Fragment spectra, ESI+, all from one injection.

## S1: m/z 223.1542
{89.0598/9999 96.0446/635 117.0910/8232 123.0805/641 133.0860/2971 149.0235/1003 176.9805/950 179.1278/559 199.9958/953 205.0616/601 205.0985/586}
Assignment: Low-mass fragments fit 133.0860 C6H13O3+, 117.0910 C6H13O2+, 89.0598 C4H9O2+. Commonly read as 133.0860 (polyethylene glycol unit), 89.0598 (polyethylene glycol unit), though other structures fit. Retention 215 s.

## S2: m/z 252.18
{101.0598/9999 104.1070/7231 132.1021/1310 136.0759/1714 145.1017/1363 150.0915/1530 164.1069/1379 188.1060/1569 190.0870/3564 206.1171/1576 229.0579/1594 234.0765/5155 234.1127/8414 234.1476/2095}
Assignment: Low-mass fragments fit 132.1021 C6H14NO2+, 104.1070 C5H14NO+. Commonly read as 104.1070 (choline), though other structures fit. Retention 222 s.

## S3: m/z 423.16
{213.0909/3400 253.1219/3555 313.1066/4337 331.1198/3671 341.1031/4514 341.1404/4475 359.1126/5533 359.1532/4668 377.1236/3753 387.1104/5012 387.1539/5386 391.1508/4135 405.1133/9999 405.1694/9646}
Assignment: No confident match or formula. Retention 224 s.

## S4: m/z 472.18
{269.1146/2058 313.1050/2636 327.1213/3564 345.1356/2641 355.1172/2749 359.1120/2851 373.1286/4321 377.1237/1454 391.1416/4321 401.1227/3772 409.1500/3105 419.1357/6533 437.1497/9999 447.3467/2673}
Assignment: Unassigned. Retention 224 s.

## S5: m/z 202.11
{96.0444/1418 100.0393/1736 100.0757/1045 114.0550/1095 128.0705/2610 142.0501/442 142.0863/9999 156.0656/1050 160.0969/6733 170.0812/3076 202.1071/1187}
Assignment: Unknown. Retention 227 s.

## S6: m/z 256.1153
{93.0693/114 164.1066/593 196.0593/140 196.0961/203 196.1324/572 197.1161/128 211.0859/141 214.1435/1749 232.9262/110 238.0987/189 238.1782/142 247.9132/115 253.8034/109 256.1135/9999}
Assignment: Low-mass fragments fit 93.0693 C7H9+. Retention 228 s.

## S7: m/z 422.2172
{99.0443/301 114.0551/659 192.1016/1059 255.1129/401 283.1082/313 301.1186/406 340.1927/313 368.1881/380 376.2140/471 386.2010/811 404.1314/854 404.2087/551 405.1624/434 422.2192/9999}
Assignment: Low-mass fragments fit 114.0551 C5H8NO2+, 99.0443 C5H7O2+. Retention 230 s.

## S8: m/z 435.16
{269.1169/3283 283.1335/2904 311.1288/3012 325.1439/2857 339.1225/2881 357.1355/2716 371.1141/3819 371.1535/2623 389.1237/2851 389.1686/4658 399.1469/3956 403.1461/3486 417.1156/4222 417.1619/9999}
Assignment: Unknown. Retention 256 s.

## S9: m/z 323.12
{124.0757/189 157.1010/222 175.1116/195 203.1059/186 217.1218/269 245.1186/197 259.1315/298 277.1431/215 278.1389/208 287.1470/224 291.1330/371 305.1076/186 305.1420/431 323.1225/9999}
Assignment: Low-mass fragments fit 157.1010 C12H13+, 124.0757 C7H10NO+. Retention 262 s.

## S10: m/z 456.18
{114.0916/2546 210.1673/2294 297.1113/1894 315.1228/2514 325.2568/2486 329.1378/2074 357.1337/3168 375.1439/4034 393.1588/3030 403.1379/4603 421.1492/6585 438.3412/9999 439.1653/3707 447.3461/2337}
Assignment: Low-mass fragments fit 114.0916 C6H12NO+. Retention 266 s.

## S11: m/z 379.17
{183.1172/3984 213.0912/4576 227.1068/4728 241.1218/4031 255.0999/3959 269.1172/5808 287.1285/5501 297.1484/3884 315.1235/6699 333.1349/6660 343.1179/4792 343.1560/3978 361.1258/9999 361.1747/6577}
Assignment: Likely calcium adduct ion: CaC15H33NO5S+. Estimated probability 0.65. Retention 268 s.

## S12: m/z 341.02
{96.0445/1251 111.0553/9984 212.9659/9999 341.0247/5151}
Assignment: Low-mass fragments fit 111.0553 C5H7N2O+, 96.0445 C5H6NO+. Retention 269 s.

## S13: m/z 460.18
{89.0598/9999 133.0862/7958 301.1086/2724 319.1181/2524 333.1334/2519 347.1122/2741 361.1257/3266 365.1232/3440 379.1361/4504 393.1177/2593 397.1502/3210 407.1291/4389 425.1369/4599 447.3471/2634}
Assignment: Low-mass fragments fit 133.0862 C6H13O3+, 89.0598 C4H9O2+. Commonly read as 133.0862 (polyethylene glycol unit), 89.0598 (polyethylene glycol unit), though other structures fit. Retention 281 s.

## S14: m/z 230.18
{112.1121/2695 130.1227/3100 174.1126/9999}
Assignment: Unassigned. Retention 286 s.

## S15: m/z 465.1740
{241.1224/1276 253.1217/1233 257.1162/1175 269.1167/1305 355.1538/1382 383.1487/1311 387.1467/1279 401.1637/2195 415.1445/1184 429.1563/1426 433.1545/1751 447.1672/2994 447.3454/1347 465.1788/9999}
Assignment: Unassigned. Retention 287 s.

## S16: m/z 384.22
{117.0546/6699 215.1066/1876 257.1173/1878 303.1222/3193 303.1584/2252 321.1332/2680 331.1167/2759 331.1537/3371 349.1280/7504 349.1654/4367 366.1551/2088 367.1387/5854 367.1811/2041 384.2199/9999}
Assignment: Low-mass fragments fit 117.0546 C5H9O3+. Retention 288 s.

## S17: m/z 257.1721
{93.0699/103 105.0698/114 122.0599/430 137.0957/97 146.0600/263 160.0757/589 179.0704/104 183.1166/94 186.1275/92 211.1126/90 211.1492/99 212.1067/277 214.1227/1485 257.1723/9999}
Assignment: Unknown. Retention 289 s.

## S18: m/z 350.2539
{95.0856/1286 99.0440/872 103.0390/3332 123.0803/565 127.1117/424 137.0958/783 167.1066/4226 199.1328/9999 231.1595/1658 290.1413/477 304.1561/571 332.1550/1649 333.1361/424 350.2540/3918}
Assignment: Low-mass fragments fit 103.0390 C4H7O3+, 99.0440 C5H7O2+, 95.0856 C7H11+. Retention 289 s.

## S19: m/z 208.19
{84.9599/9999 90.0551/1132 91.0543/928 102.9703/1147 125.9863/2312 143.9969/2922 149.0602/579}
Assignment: Unknown. Retention 294 s.

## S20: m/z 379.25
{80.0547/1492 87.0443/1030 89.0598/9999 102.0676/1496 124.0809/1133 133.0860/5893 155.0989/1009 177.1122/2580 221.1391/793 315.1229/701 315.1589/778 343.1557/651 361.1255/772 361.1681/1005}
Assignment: Low-mass fragments fit 133.0860 C6H13O3+, 89.0598 C4H9O2+, 87.0443 C4H7O2+. Commonly read as 133.0860 (polyethylene glycol unit), 89.0598 (polyethylene glycol unit), though other structures fit. Retention 301 s.

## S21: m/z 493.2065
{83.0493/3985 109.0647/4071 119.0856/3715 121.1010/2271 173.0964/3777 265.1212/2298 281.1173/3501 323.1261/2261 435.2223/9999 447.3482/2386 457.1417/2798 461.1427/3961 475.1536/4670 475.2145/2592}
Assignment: Low-mass fragments fit 119.0856 C9H11+, 109.0647 C7H9O+, 83.0493 C5H7O+. Retention 312 s.

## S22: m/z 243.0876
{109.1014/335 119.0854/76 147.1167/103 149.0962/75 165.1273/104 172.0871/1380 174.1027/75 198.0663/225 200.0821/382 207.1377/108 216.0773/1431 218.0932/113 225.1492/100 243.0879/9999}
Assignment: Low-mass fragments fit 172.0871 C10H10N3+, 119.0854 C9H11+, 109.1014 C8H13+. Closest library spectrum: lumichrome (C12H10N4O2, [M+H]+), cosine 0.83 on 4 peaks; too weak to name it. Retention 322 s.

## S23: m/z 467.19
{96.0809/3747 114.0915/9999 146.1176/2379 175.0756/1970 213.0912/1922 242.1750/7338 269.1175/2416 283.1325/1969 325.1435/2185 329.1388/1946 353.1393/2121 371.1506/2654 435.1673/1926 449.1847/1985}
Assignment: Low-mass fragments fit 146.1176 C7H16NO2+, 114.0915 C6H12NO+, 96.0809 C6H10N+. Retention 328 s.

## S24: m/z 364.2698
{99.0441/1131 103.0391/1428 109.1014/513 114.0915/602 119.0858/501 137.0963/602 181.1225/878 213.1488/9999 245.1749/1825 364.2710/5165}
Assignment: Low-mass fragments fit 114.0915 C6H12NO+, 103.0391 C4H7O3+, 99.0441 C5H7O2+. Retention 334 s.

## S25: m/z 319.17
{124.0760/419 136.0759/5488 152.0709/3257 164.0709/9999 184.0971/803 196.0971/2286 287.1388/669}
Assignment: No annotation. Retention 337 s.

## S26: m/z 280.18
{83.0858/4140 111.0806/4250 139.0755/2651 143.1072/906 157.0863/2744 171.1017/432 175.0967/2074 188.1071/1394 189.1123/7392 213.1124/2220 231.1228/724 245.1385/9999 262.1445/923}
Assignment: Low-mass fragments fit 143.1072 C8H15O2+, 83.0858 C6H11+. Retention 338 s.

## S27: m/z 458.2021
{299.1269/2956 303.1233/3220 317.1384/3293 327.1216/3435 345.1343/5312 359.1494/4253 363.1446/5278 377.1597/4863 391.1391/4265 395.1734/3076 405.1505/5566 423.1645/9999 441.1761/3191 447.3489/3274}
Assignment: No confident match or formula. Retention 346 s.

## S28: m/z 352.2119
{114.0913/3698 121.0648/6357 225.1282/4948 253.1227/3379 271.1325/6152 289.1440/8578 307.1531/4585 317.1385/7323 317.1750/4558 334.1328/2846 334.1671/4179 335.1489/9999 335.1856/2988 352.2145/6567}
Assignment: Low-mass fragments fit 121.0648 C8H9O+, 114.0913 C6H12NO+. Retention 356 s.

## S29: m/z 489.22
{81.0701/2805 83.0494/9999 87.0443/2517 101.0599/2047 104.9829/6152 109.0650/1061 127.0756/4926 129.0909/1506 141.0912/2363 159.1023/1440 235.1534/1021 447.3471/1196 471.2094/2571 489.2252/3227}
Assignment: Low-mass fragments fit 127.0756 C7H11O2+, 83.0494 C5H7O+, 81.0701 C6H9+. Retention 357 s.

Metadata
Source given for the study: environmental samples
Acquired on: Q Exactive
Material: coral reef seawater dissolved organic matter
Setting: coral reef
Extract: PPL solid phase extraction
Data set: Coral Reef DOM - HRAMP
Keywords: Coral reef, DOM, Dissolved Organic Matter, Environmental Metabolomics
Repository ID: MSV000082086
